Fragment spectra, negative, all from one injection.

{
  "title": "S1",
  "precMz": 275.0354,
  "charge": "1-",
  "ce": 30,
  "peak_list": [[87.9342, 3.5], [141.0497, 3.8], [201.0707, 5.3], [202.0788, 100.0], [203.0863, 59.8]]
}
Tentative composition C9H11N2O6S-. A better scan would help confirm this. Some main peaks are unassigned, so the spectrum may be mixed. Elutes at 3.5 min.

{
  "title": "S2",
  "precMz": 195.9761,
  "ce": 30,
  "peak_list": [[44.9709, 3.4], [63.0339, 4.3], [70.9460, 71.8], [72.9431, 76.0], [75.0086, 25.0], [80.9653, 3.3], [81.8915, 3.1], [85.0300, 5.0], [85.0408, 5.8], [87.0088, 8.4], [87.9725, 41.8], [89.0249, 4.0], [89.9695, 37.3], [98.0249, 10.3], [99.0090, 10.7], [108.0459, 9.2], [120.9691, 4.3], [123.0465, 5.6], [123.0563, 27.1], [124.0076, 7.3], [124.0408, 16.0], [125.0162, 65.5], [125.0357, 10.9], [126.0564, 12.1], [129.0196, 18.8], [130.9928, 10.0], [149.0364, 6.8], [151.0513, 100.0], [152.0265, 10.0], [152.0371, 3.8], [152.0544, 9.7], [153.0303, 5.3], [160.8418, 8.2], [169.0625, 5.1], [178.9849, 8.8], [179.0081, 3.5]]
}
No confident formula. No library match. Elutes at 3.4 min.

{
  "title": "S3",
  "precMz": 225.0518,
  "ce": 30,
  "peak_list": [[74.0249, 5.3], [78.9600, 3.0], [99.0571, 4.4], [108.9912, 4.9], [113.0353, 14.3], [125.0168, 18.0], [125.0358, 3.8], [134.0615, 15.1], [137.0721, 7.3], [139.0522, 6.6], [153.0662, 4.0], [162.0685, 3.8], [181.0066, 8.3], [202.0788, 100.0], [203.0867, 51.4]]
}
Tentative composition C9H9N2O5-. A better scan would help confirm this. Some main peaks are unassigned, so the spectrum may be mixed. Elutes at 3.4 min.

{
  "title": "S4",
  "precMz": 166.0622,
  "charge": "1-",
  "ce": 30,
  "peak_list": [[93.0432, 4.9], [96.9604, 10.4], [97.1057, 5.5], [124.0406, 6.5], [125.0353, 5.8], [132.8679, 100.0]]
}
The ion is C7H8N3O2-. A better scan would help confirm this. Some main peaks are unassigned, so the spectrum may be mixed. The spectrum may be mixed. Elutes at 3.4 min.

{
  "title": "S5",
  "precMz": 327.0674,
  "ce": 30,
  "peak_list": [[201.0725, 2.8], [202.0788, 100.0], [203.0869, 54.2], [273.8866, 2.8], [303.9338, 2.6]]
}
Candidate ion formulas, none certain: C18H12FO5- (85% of fragment height). Top candidate: [M-H]- of C18H13FO5. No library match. Elutes at 3.4 min.

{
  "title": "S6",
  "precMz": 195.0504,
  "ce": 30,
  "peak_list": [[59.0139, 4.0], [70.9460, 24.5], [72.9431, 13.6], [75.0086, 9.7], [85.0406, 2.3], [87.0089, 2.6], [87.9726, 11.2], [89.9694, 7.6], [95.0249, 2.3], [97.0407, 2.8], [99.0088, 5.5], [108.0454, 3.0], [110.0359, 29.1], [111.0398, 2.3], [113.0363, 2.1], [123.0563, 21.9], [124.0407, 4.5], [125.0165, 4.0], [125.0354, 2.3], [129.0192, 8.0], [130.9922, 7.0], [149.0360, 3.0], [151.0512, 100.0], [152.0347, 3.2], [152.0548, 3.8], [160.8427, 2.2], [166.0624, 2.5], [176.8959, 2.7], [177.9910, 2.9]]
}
Tentative composition C6H11O7-. A better scan would help confirm this. Some main peaks are unassigned, so the spectrum may be mixed. The spectrum may be mixed. Elutes at 3.5 min.

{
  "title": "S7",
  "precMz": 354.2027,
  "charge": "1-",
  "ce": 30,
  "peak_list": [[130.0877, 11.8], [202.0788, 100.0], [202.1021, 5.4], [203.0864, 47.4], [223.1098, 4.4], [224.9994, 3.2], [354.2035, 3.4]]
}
By mass alone: 130.0877 C6H12NO2-. Candidate ion formulas, none certain: C17H28N3O5- (13% of fragment height). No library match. Elutes at 3.4 min.

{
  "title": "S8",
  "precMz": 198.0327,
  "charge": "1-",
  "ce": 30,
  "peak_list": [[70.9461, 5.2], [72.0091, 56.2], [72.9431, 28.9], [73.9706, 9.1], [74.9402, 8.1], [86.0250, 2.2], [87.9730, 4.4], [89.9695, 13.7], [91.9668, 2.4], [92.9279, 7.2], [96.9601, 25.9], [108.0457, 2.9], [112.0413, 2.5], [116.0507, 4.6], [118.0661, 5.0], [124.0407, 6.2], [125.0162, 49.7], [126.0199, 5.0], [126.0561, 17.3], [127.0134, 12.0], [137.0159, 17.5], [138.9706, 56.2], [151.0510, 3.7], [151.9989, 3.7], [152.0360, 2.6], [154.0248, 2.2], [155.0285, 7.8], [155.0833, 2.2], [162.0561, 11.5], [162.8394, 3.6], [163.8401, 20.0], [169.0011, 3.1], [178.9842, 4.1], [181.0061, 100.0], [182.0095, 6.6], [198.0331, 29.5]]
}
Tentative composition C9H9ClNO2-. This spectrum alone may not be enough to confirm it. Elutes at 3.5 min.
Chance of each structure for C9H10ClNO2 [M-H]-: 2-Chloro-phenylalanine, NC(Cc1ccccc1Cl)C(=O)O: 46%; 3-chloro-phenylalanine, NC(Cc1cccc(Cl)c1)C(=O)O: 3%; Fenclonine, NC(Cc1ccc(Cl)cc1)C(=O)O: 3%; none of these: 48%
Peaks: 198.0331 precursor; 181.0061 C9H6ClO2- (loss of NH3); 162.0561 C9H8NO2- (loss of HCl); 137.0159 C8H6Cl- (loss of CH3NO2); 126.0561 C6H8NO2- (loss of C3HCl); 125.0162 C7H6Cl- (loss of C2H3NO2); 124.0407 C6H6NO2- (loss of C3H3Cl); 118.0661 C8H8N- (loss of CHClO2); 116.0507 C8H6N- (loss of CH3ClO2); 72.0091 C2H2NO2- (loss of C7H7Cl)

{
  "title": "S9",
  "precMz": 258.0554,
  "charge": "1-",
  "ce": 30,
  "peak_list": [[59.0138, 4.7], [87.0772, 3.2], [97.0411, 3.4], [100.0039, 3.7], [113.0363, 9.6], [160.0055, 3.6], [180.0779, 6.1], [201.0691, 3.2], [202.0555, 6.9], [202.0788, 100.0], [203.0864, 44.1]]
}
The ion is C9H12N3O4S-. A better scan would help confirm this. Some main peaks are unassigned, so the spectrum may be mixed. The spectrum may be mixed. Elutes at 3.4 min.

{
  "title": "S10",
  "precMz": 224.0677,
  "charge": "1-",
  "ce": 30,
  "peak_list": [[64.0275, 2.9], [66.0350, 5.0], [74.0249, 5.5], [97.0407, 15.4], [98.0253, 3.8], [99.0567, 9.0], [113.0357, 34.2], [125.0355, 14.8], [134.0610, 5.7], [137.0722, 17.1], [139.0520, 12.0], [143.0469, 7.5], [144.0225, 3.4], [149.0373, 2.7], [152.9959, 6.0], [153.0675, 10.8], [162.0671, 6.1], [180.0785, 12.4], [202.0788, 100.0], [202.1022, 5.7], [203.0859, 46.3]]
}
Ion C9H10N3O4-, likely [M-H]- of C9H11N3O4; structure open. Some main peaks are unassigned, so the spectrum may be mixed. Elutes at 3.5 min.

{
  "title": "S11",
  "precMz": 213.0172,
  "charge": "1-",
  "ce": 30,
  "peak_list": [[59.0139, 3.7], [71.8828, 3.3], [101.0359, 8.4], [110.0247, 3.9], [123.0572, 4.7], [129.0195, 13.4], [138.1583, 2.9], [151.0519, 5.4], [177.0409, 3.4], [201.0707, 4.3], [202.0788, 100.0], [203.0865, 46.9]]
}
The ion is C6H10ClO6-. A better scan would help confirm this. Some main peaks are unassigned, so the spectrum may be mixed. Elutes at 3.5 min.

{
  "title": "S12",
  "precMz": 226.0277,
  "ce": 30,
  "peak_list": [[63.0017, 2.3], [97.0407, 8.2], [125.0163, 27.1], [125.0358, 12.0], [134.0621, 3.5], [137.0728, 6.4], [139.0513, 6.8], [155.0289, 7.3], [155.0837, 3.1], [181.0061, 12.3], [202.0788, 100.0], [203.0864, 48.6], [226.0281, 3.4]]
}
Ion C10H9ClNO3-, likely [M-H]- of C10H10ClNO3; structure open. Some main peaks are unassigned, so the spectrum may be mixed. Elutes at 3.5 min.

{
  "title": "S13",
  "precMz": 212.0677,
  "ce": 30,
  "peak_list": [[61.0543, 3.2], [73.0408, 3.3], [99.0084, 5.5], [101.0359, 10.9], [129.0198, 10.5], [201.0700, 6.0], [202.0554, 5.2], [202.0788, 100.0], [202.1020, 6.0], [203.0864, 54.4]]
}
The ion is C8H10N3O4-. This ion alone may not settle the call. Some main peaks are unassigned, so the spectrum may be mixed. Elutes at 3.5 min.

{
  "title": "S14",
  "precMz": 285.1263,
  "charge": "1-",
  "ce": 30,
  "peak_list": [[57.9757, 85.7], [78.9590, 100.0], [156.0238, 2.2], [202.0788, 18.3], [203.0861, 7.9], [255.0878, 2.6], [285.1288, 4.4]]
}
Tentative composition C14H22O4P-. Some main peaks are unassigned, so the spectrum may be mixed. Elutes at 3.5 min.

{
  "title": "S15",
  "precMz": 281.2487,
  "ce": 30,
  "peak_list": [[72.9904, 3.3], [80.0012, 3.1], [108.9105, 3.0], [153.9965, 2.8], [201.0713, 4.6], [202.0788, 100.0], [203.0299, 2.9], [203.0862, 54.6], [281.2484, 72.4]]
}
The ion is C18H33O2-. Some main peaks are unassigned, so the spectrum may be mixed. Elutes at 3.4 min.

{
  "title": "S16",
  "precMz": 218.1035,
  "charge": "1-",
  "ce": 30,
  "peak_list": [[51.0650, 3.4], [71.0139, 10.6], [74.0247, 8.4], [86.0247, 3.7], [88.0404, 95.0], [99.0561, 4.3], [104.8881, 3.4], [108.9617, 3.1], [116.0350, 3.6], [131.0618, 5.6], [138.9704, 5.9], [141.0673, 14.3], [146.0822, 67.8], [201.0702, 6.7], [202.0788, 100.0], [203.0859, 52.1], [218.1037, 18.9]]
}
The ion is C9H16NO5-. Elutes at 3.5 min.
Peaks: 218.1037 precursor; 146.0822 C6H12NO3- (loss of C3H4O2); 88.0404 C3H6NO2- (loss of C6H10O3); 74.0247 C2H4NO2- (loss of C7H12O3); 71.0139 C3H3O2- (loss of C6H13NO3)

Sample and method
Instrument: Thermo Orbitrap Exploris 120
Run type: pooled QC
Run details: material: Tumor cells; chromatography: HILIC; ACQUITY UPLC BEH Amide (150 x 2.1 mm, 1.7 μm)
Study: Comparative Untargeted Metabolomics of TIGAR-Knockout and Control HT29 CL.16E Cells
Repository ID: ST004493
